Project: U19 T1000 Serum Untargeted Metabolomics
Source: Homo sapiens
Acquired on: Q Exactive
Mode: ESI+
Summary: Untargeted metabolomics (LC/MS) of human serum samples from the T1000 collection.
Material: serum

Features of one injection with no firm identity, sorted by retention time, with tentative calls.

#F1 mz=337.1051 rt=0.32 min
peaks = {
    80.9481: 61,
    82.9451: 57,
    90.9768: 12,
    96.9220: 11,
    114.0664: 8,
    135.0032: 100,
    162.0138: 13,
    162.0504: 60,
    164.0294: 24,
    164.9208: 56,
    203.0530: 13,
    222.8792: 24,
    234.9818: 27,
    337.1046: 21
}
The ion is C18H18NaO5+. This ion alone may not settle the call. Much of the strong signal is not assigned to this ion.

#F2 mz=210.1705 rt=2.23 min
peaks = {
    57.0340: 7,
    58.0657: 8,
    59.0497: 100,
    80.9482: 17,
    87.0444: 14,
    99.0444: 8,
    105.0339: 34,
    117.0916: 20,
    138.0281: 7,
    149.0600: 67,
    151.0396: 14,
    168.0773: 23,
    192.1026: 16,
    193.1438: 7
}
Ion C9H24NO4+, likely [M+NH4]+ of C9H20O4; structure open.

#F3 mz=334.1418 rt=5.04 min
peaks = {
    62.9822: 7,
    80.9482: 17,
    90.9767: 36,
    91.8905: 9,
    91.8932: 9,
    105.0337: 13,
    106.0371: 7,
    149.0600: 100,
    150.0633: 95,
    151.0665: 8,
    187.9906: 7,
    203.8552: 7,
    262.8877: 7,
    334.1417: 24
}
The ion is C19H21NNaO3+. This ion alone may not settle the call. Much of the strong signal is not assigned to this ion.
